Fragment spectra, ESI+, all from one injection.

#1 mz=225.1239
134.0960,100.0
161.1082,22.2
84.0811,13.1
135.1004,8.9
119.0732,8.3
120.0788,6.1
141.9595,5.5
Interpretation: Best ion formula, uncertain: C11H17N2O3+. (p = 0.63). RT = 2.1 min.
Annotated peaks: 84.0811 C5H10N+; 134.0960 C9H12N+; 161.1082 C10H13N2+

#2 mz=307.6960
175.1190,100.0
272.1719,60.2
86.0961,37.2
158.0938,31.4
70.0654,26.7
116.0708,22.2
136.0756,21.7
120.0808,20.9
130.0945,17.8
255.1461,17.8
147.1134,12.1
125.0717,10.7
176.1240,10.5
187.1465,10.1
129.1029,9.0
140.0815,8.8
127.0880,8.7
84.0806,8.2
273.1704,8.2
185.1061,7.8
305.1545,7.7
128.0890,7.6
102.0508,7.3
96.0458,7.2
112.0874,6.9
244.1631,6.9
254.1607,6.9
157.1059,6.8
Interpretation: By mass alone: 86.0961 C5H12N+, 84.0806 C5H10N+, 70.0654 C4H8N+. Often a marker: 86.0961 (leucine or isoleucine immonium), 70.0654 (proline immonium); isomers are possible. No confident formula. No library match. RT = 2.7 min

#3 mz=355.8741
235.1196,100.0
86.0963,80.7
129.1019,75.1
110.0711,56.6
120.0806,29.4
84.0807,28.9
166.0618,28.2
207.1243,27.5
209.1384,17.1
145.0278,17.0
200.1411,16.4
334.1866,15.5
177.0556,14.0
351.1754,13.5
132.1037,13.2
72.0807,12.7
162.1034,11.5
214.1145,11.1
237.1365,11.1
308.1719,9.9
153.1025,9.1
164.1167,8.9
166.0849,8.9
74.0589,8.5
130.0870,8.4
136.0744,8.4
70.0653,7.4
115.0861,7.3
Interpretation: By mass alone: 153.1025 C8H13N2O+, 129.1019 C6H13N2O+, 120.0806 C8H10N+, 115.0861 C5H11N2O+, 110.0711 C5H8N3+, 86.0963 C5H12N+, 84.0807 C5H10N+, 72.0807 C4H10N+, 70.0653 C4H8N+. Often a marker: 120.0806 (phenylalanine immonium), 110.0711 (histidine immonium), 86.0963 (leucine or isoleucine immonium); isomers are possible. No confident formula. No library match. RT = 3.1 min

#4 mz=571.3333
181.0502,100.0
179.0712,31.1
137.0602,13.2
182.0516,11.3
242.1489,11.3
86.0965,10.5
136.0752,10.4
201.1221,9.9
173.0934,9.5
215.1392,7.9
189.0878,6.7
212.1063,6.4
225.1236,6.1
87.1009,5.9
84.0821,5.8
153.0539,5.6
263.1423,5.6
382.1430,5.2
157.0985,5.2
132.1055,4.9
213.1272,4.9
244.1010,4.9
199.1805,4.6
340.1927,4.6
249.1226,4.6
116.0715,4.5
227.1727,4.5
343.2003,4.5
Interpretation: By mass alone: 137.0602 C8H9O2+, 86.0965 C5H12N+. No confident formula. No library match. RT = 3.4 min

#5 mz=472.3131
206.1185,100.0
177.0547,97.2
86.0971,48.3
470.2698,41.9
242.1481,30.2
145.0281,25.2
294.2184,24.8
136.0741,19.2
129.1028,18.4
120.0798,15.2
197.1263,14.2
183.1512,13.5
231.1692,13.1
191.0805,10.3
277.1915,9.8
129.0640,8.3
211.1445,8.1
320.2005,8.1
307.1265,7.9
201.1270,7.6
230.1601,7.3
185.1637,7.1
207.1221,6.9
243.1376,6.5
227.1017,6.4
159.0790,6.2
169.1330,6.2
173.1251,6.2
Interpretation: Best ion formula, uncertain: C22H42N5O6+. This spectrum alone may not be enough to confirm it. (p = 0.59). RT = 3.5 min.
Annotated peaks: 86.0971 C5H12N+; 120.0798 C8H10N+; 129.1028 C6H13N2O+; 136.0741 C6H8N4+•; 145.0281 C9H5O2+; 169.1330 C9H17N2O+; 177.0547 C10H9O3+; 191.0805 C10H11N2O2+; 197.1263 C8H15N5O+•; 201.1270 C14H17O+; 211.1445 C11H19N2O2+; 227.1017 C10H15N2O4+; 230.1601 C9H20N5O2+; 243.1376 C16H19O2+; 277.1915 C16H25N2O2+; 294.2184 C16H28N3O2+

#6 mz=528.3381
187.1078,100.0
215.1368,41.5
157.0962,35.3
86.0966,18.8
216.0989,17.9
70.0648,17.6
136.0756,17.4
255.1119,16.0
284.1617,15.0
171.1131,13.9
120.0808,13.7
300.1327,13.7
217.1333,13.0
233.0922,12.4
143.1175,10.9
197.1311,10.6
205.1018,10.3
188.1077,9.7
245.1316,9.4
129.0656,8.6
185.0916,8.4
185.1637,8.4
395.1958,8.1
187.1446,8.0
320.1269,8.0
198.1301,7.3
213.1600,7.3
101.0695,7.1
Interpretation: By mass alone: 171.1131 C8H15N2O2+, 143.1175 C7H15N2O+, 136.0756 C8H10NO+, 129.0656 C5H9N2O2+, 120.0808 C8H10N+, 86.0966 C5H12N+, 70.0648 C4H8N+. Often a marker: 136.0756 (tyrosine immonium), 86.0966 (leucine or isoleucine immonium), 70.0648 (proline immonium); isomers are possible. No confident formula. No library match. RT = 3.6 min

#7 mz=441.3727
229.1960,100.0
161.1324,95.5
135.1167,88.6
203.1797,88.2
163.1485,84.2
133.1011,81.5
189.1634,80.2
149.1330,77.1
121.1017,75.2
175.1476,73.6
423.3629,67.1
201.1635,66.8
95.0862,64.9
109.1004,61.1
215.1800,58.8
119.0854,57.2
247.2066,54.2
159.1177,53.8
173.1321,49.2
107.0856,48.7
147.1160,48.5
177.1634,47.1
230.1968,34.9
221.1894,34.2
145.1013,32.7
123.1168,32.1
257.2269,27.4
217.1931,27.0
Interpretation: Composition C30H49O2+; not identified further. Class: Prenol lipids. (p = 1.00). RT = 7.4 min.
Annotated peaks: 95.0862 C7H11+; 107.0856 C8H11+; 109.1004 C8H13+; 119.0854 C9H11+; 121.1017 C9H13+; 123.1168 C9H15+; 133.1011 C10H13+; 135.1167 C10H15+; 145.1013 C11H13+; 147.1160 C11H15+; 149.1330 C11H17+; 159.1177 C12H15+; 161.1324 C12H17+; 163.1485 C12H19+; 173.1321 C13H17+; 175.1476 C13H19+; 177.1634 C13H21+; 189.1634 C14H21+; 201.1635 C15H21+; 203.1797 C15H23+; 215.1800 C16H23+; 221.1894 C15H25O+; 257.2269 C19H29+; 423.3629 C30H47O+

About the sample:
Organism: Acinonyx jubatus
Acquired on: maXis
Health: healthy
Time: DAY 173
Material: feces
Method: C18 positive ESI maXis
Project: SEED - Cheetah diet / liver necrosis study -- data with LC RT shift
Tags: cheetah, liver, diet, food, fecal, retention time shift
